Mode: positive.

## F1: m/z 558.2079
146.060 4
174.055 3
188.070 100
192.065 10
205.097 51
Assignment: Candidate ion formulas, none certain: C27H32N3O10+ (score 0.21, explains 94%). Eluted at 3.3 min.

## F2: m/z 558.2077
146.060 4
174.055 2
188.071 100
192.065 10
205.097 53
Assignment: Candidate ion formulas, none certain: C23H38NNaO11P+ (score 0.27, explains 100%). Eluted at 3.4 min.

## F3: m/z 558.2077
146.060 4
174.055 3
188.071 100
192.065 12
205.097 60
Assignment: Candidate ion formulas, none certain: C27H32N3O10+ (score 0.24, explains 96%). Eluted at 3.4 min.

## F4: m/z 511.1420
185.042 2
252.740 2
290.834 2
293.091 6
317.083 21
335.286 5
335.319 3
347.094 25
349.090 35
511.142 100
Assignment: Ion formula C21H28NaO13+; adduct and structure open. A better scan would help confirm this. Eluted at 3.4 min.

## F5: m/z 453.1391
100.112 26
123.044 68 C7H7O2+
151.040 20 C8H7O3+
163.039 100 C9H7O3+
165.055 35 C9H9O3+
205.049 36 C11H9O4+
235.060 15 C12H11O5+
247.060 32 C13H11O5+
265.071 16 C13H13O6+
301.092 18 C13H17O8+
303.086 15 C16H15O6+
315.085 20
333.096 16 C17H17O7+
453.140 16 C21H25O11+ (precursor)
Assignment: [M+H]+ of C21H24O11; a weak lead is Catechin 6-C-glucoside, OCC1OC(c2c(O)cc3c(c2O)CC(O)C(c2ccc(O)c(O)c2)O3)C(O)C(O)C1O or something close to it. Class: Flavonoids. Eluted at 3.6 min.
Chance of each structure for C21H24O11 [M+H]+: Catechin 6-C-glucoside, OCC1OC(c2c(O)cc3c(c2O)CC(O)C(c2ccc(O)c(O)c2)O3)C(O)C(O)C1O: 21% | epicatechin 8-C-beta-D-glucopyranoside, OCC1OC(c2c(O)cc(O)c3c2OC(c2ccc(O)c(O)c2)C(O)C3)C(O)C(O)C1O: 5% | not listed: 74%

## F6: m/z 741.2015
123.044 23 C7H7O2+
139.039 90 C7H7O3+
151.039 33 C8H7O3+
163.039 80 C9H7O3+
193.050 42 C10H9O4+
235.061 34 C12H11O5+
283.060 56 C16H11O5+
289.070 29 C15H13O6+
301.071 100 C16H13O6+
313.070 39 C17H13O6+
355.081 28 C19H15O7+
367.081 35 C20H15O7+
415.103 24 C21H19O9+
419.099 22 C20H19O10+
Assignment: [M+H]+ of C36H36O17; a weak lead is 6-Glucopyranosylprocyanidin B1, OCC1OC(c2c(O)cc3c(c2O)C(c2c(O)cc(O)c4c2OC(c2ccc(O)c(O)c2)C(O)C4)C(O)C(c2ccc(O)c(O)c2)O3)C(O)C(O)C1O or something close to it. Class: Flavonoids. Eluted at 3.6 min.
Chance of each structure for C36H36O17 [M+H]+: 6-Glucopyranosylprocyanidin B1, OCC1OC(c2c(O)cc3c(c2O)C(c2c(O)cc(O)c4c2OC(c2ccc(O)c(O)c2)C(O)C4)C(O)C(c2ccc(O)c(O)c2)O3)C(O)C(O)C1O: 22% | 8-Glucopyranosylprocyanidin B2, OCC1OC(c2c(O)cc(O)c3c2OC(c2ccc(O)c(O)c2)C(O)C3c2c(O)cc(O)c3c2OC(c2ccc(O)c(O)c2)C(O)C3)C(O)C(O)C1O: 11% | not listed: 67%

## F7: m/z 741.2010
139.039 69 C7H7O3+
151.039 56 C8H7O3+
163.039 91 C9H7O3+
169.050 68 C8H9O4+
193.049 53 C10H9O4+
235.060 55 C12H11O5+
253.070 36 C12H13O6+
283.060 80 C16H11O5+
301.070 100 C16H13O6+
313.070 48 C17H13O6+
331.081 25 C17H15O7+
367.081 52 C20H15O7+
379.080 28 C21H15O7+
397.089 30
Assignment: [M+H]+ of C36H36O17; a weak lead is 6-Glucopyranosylprocyanidin B1, OCC1OC(c2c(O)cc3c(c2O)C(c2c(O)cc(O)c4c2OC(c2ccc(O)c(O)c2)C(O)C4)C(O)C(c2ccc(O)c(O)c2)O3)C(O)C(O)C1O or something close to it. Eluted at 3.6 min.
Chance of each structure for C36H36O17 [M+H]+: 6-Glucopyranosylprocyanidin B1, OCC1OC(c2c(O)cc3c(c2O)C(c2c(O)cc(O)c4c2OC(c2ccc(O)c(O)c2)C(O)C4)C(O)C(c2ccc(O)c(O)c2)O3)C(O)C(O)C1O: 22% | 8-Glucopyranosylprocyanidin B2, OCC1OC(c2c(O)cc(O)c3c2OC(c2ccc(O)c(O)c2)C(O)C3c2c(O)cc(O)c3c2OC(c2ccc(O)c(O)c2)C(O)C3)C(O)C(O)C1O: 11% | not listed: 67%

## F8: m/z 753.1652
123.044 21 C7H7O2+
127.039 100 C6H7O3+
163.039 32 C9H7O3+
247.060 61 C13H11O5+
271.060 27 C15H11O5+
283.045 8 C12H11O8+
289.070 24
313.056 20 C13H13O9+
431.059 17
443.061 8 C21H15O11+
449.072 44 C20H17O12+
461.072 16 C21H17O12+
561.159 9
583.109 12 C28H23O14+
Assignment: Likely formula C36H32O18 ([M+H]+, ion C36H33O18+). A better scan would help confirm this. Eluted at 3.7 min.

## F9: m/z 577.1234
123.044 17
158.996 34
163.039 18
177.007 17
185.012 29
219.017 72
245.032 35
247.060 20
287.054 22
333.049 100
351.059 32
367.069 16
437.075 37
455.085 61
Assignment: Small ions: 123.044 C7H7O2+. Eluted at 3.8 min.

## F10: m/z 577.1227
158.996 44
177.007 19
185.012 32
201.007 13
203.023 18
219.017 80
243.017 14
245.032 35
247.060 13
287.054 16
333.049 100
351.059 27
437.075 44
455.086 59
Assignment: Not annotated. Eluted at 3.8 min.

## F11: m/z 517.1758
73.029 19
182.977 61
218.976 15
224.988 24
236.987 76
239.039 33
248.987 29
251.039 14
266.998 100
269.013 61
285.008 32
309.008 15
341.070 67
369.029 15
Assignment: No annotation. Eluted at 3.9 min.

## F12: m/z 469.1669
185.042 9 C6H10NaO5+
203.052 21 C6H12NaO6+
205.047 4 C9H10NaO4+
215.032 9 C10H8NaO4+
233.042 90 C10H10NaO5+
289.068 13 C13H14NaO6+
307.079 8 C13H16NaO7+
347.095 100 C12H20NaO10+
347.132 4
395.095 28 C16H20NaO10+ (C4H10O lost)
425.178 4
469.173 33 C20H30NaO11+ (precursor)
Assignment: Tentative composition C20H30NaO11+. A better scan would help confirm this. Eluted at 4.0 min.

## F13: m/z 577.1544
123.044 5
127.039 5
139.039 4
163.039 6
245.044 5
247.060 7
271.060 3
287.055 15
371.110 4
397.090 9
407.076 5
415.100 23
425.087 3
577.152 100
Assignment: Small ions: 139.039 C7H7O3+, 127.039 C6H7O3+, 123.044 C7H7O2+. Candidate ion formulas, none certain: C25H30NaO14+ (score 0.16, explains 100%). Eluted at 4.0 min.

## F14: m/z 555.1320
147.044 7 C9H7O2+
211.060 4
271.043 3
289.054 2
317.084 3
331.064 3
415.085 13 C15H20NaO12+
433.095 100 C15H22NaO13+
555.131 42 C22H28NaO15+ (precursor)
Assignment: Likely formula C22H28O15 ([M+Na]+, ion C22H28NaO15+). This ion alone may not settle the call. Eluted at 4.1 min.

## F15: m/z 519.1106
82.920 1
126.075 1
147.044 29 C9H7O2+
165.055 3 C9H9O3+
173.021 5 C8H6NaO3+
175.039 8 C10H7O3+
193.049 3 C10H9O4+
299.063 5
335.264 1
335.298 2
335.332 1
357.058 36 C16H14NaO8+
369.078 2
519.111 100 C22H24NaO13+ (precursor)
Assignment: Tentative composition C22H24NaO13+. Eluted at 4.1 min.

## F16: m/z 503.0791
185.042 30 C6H10NaO5+
255.141 1
340.019 4 C15H9NaO8+•
341.027 16 C15H10NaO8+
503.079 100 C21H20NaO13+ (precursor)
Assignment: [M+Na]+ of C21H20O13; a weak lead is Myricetin-3-O-galactoside, O=c1c(OC2OC(CO)C(O)C(O)C2O)c(-c2cc(O)c(O)c(O)c2)oc2cc(O)cc(O)c12 or something close to it. Eluted at 4.2 min.
Chance of each structure for C21H20O13 [M+Na]+: Myricetin-3-O-galactoside, O=c1c(OC2OC(CO)C(O)C(O)C2O)c(-c2cc(O)c(O)c(O)c2)oc2cc(O)cc(O)c12: 65% | not listed: 35%

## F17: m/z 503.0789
185.042 29 C6H10NaO5+
340.019 5 C15H9NaO8+•
341.026 17 C15H10NaO8+
503.079 100 C21H20NaO13+ (precursor)
Assignment: [M+Na]+ of C21H20O13; a weak lead is Myricetin-3-O-galactoside, O=c1c(OC2OC(CO)C(O)C(O)C2O)c(-c2cc(O)c(O)c(O)c2)oc2cc(O)cc(O)c12 or something close to it. Class: Flavonoids. Eluted at 4.2 min.
Chance of each structure for C21H20O13 [M+Na]+: Myricetin-3-O-galactoside, O=c1c(OC2OC(CO)C(O)C(O)C2O)c(-c2cc(O)c(O)c(O)c2)oc2cc(O)cc(O)c12: 65% | not listed: 35%

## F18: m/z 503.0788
185.042 30 C6H10NaO5+
340.019 3 C15H9NaO8+•
341.027 16 C15H10NaO8+
503.079 100 C21H20NaO13+ (precursor)
Assignment: [M+Na]+ of C21H20O13; a weak lead is Myricetin-3-O-galactoside, O=c1c(OC2OC(CO)C(O)C(O)C2O)c(-c2cc(O)c(O)c(O)c2)oc2cc(O)cc(O)c12 or something close to it. Class: Flavonoids. Eluted at 4.3 min.
Chance of each structure for C21H20O13 [M+Na]+: Myricetin-3-O-galactoside, O=c1c(OC2OC(CO)C(O)C(O)C2O)c(-c2cc(O)c(O)c(O)c2)oc2cc(O)cc(O)c12: 65% | not listed: 35%

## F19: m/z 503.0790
86.097 2
167.055 2 C5H11O6+
175.039 2 C10H7O3+
185.042 29 C6H10NaO5+
197.126 2
335.298 3
335.332 3
340.020 5 C15H9NaO8+•
341.027 15 C15H10NaO8+
371.112 2
404.949 2
425.461 2
499.568 2
503.079 100 C21H20NaO13+ (precursor)
Assignment: [M+Na]+ of C21H20O13; a weak lead is Myricetin-3-O-galactoside, O=c1c(OC2OC(CO)C(O)C(O)C2O)c(-c2cc(O)c(O)c(O)c2)oc2cc(O)cc(O)c12 or something close to it. Class: Flavonoids. Eluted at 4.3 min.
Chance of each structure for C21H20O13 [M+Na]+: Myricetin-3-O-galactoside, O=c1c(OC2OC(CO)C(O)C(O)C2O)c(-c2cc(O)c(O)c(O)c2)oc2cc(O)cc(O)c12: 62% | not listed: 38%

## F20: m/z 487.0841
185.042 26 C6H10NaO5+
324.024 5 C15H9NaO7+•
325.032 14 C15H10NaO7+
487.084 100 C21H20NaO12+ (precursor)
Assignment: [M+Na]+ of C21H20O12; a weak lead is Hyperoside, O=c1c(OC2OC(CO)C(O)C(O)C2O)c(-c2ccc(O)c(O)c2)oc2cc(O)cc(O)c12 or something close to it. Class: Flavonoids. Eluted at 4.5 min.
Chance of each structure for C21H20O12 [M+Na]+: Hyperoside, O=c1c(OC2OC(CO)C(O)C(O)C2O)c(-c2ccc(O)c(O)c2)oc2cc(O)cc(O)c12: 65% | Isoquercitroside, O=c1c(OC2OC(C(O)CO)C(O)C2O)c(-c2ccc(O)c(O)c2)oc2cc(O)cc(O)c12: 8% | not listed: 27%

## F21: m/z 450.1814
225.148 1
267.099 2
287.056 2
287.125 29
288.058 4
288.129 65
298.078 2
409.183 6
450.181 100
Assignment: Tentative composition C21H30NaO9+. What was isolated is the M+1 isotope of that ion. Eluted at 4.6 min.

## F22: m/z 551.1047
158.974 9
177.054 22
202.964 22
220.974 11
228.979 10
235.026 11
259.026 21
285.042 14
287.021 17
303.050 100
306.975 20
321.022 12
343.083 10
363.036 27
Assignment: Tentative composition C24H23O15+. Eluted at 4.6 min.

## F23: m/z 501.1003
177.054 2 C10H9O3+
185.042 27 C6H10NaO5+
338.039 6
339.047 14 C16H12NaO7+
501.100 100 C22H22NaO12+ (precursor)
Assignment: [M+Na]+ of C22H22O12; a weak lead is Isorhamnetin-3-O-glucoside, COc1cc(-c2oc3cc(O)cc(O)c3c(=O)c2OC2OC(CO)C(O)C(O)C2O)ccc1O or something close to it. Class: Flavonoids. Eluted at 4.8 min.
Chance of each structure for C22H22O12 [M+Na]+: Isorhamnetin-3-O-glucoside, COc1cc(-c2oc3cc(O)cc(O)c3c(=O)c2OC2OC(CO)C(O)C(O)C2O)ccc1O: 65% | Rhamnetin 3-galactoside, COc1cc(O)c2c(=O)c(OC3OC(CO)C(O)C(O)C3O)c(-c3ccc(O)c(O)c3)oc2c1: 20% | not listed: 15%

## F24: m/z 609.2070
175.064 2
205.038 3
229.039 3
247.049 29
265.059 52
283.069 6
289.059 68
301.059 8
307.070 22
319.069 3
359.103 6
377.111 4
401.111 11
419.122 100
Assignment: Candidate ion formulas, none certain: C31H33N2O11+ (score 0.11, explains 97%). Eluted at 4.8 min.

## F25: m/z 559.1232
123.044 28 C7H7O2+
235.170 9
287.056 8 C15H11O6+
297.039 14 C16H9O6+
335.359 17
335.413 8
375.276 6
379.081 26 C21H15O7+
395.074 6
407.076 100 C22H15O8+
409.092 14 C22H17O8+
419.075 8
541.108 7
559.124 36 C30H23O11+ (precursor)
Assignment: Likely formula C30H22O11 ([M+H]+, ion C30H23O11+). Eluted at 4.9 min.
Chance of each structure for C30H22O11 [M+H]+: Abiesinol A, O=C1Oc2cc(O)c3c(c2C12c1c(O)cc(O)cc1OC2c1ccc(O)cc1)OC(c1ccc(O)c(O)c1)C(O)C3: 38% | not listed: 62%

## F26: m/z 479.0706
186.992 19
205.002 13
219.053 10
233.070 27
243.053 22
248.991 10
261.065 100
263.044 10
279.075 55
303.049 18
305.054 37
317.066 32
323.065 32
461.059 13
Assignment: Unknown. Eluted at 5.0 min.

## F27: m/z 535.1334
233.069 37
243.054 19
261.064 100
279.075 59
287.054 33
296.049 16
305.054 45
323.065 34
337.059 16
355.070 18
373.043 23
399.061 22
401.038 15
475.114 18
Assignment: Precursor loses C2H4O2 to 475.114, C6H12O6 to 355.070. Eluted at 5.0 min.

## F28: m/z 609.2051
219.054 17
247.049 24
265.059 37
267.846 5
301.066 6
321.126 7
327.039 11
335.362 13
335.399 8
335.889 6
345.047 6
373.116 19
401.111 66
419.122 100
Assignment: Candidate ion formulas, none certain: C24H38N2O14P+ (score 0.11, explains 74%). Eluted at 5.0 min.

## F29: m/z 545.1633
105.034 4 C7H5O+
244.752 3
289.147 4
365.100 19 C19H18NaO6+
383.108 8
419.747 3
489.145 4
545.162 100 C25H30NaO12+ (precursor)
Assignment: Tentative composition C25H30NaO12+. Eluted at 5.0 min.

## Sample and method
Organism or sample type: Vaccinium macrocarpon
Instrument: Orbitrap Fusion
Sample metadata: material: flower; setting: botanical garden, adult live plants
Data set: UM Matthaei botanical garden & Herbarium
